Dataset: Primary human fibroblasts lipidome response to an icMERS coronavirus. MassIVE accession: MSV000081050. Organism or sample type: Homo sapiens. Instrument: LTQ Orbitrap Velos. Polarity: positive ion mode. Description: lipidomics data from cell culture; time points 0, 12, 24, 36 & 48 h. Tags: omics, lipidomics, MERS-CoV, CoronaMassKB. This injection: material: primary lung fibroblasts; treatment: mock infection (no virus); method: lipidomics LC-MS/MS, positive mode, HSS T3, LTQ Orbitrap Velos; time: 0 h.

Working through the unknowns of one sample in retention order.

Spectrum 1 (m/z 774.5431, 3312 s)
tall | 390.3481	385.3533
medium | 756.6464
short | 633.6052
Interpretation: Composition C45H77NO7P+; not identified further. This scan alone may not settle the call. Confidence 0.96.

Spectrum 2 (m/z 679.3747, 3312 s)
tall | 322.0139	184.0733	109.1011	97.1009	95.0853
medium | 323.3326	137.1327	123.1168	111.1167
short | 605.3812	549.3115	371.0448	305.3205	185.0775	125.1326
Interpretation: Fragments with one fitting formula: 137.1327 C10H17+, 125.1326 C9H17+, 123.1168 C9H15+, 111.1167 C8H15+, 109.1011 C8H13+, 97.1009 C7H13+, 95.0853 C7H11+.

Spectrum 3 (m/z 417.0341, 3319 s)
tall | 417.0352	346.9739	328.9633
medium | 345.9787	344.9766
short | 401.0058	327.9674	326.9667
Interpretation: Reads as inorganic or metal-containing ion. Confidence 0.80.

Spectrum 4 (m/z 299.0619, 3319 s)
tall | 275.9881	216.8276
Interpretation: Best ion formula, uncertain: C12H16N2O3PS+. This scan alone may not settle the call.

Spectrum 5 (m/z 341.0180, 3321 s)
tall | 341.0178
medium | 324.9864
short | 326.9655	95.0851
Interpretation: Tentative formulas, best first: C12H15Cl2O7+, score 0.10. Fragments with one fitting formula: 95.0851 C7H11+.

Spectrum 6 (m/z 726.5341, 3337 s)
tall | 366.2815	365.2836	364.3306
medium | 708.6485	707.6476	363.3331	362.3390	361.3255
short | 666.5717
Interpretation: Best ion formula, uncertain: C41H75NO7P+. The selected precursor is its M+2 isotope peak.

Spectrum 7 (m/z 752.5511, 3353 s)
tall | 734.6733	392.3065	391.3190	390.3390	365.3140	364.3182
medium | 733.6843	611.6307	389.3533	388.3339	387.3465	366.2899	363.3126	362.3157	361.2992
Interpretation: Best ion formula, uncertain: C43H77NO7P+. The selected precursor is its M+2 isotope peak. Confidence 0.82.

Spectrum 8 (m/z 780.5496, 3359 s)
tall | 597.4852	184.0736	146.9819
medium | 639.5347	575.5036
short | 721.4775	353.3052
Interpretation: Best ion formula, uncertain: C42H80NNaO8P+. Confidence 0.62.
Peak formulas, by exact mass: 721.4775 = C39H71NaO8P+ (C3H9N lost); 353.3052 = C22H41O3+; 146.9819 = C2H5NaO4P+

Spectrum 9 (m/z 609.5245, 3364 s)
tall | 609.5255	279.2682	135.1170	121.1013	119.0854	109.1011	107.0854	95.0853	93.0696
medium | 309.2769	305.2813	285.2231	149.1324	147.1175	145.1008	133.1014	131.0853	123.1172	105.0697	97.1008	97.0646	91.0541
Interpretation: Tentative formulas, best first: C41H69O3+, score 0.89. The first would be C41H68O3 as [M+H]+. If C41H69O3+: main product ions: 279.2682 C19H35O+, 149.1324 C11H17+, 147.1175 C11H15+, 145.1008 C11H13+, 135.1170 C10H15+, 133.1014 C10H13+, 131.0853 C10H11+, 123.1172 C9H15+, 121.1013 C9H13+, 119.0854 C9H11+, 109.1011 C8H13+, 107.0854 C8H11+, 105.0697 C8H9+, 97.1008 C7H13+, 97.0646 C6H9O+, 95.0853 C7H11+, 93.0696 C7H9+, 91.0541 C7H7+.

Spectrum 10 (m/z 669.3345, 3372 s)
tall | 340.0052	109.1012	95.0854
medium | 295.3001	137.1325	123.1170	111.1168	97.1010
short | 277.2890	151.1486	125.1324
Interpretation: Fragments with one fitting formula: 137.1325 C10H17+, 125.1324 C9H17+, 123.1170 C9H15+, 111.1168 C8H15+, 109.1012 C8H13+, 97.1010 C7H13+, 95.0854 C7H11+.

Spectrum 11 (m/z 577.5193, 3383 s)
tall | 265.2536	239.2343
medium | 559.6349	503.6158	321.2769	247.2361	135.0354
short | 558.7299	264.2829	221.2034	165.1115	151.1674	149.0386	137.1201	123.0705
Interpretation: Best ion formula, uncertain: C37H69O4+. This scan alone may not settle the call.

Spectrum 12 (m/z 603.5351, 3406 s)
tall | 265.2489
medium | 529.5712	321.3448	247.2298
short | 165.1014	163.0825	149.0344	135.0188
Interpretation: Best ion formula, uncertain: C39H71O4+. Much of the strong signal is not assigned to this ion.

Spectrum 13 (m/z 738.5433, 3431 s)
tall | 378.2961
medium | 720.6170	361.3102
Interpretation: Composition C42H77NO7P+; not identified further. This scan alone may not settle the call.

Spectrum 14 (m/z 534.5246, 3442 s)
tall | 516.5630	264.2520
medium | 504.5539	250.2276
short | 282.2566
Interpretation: Composition C35H68NO2+; not identified further. This scan alone may not settle the call. Much of the strong signal is not assigned to this ion.

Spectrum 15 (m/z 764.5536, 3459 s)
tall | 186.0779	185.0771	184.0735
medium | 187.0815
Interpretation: Best ion formula, uncertain: C44H79NO7P+. Confidence 0.61.
Peak formulas, by exact mass: 184.0735 = C5H15NO4P+
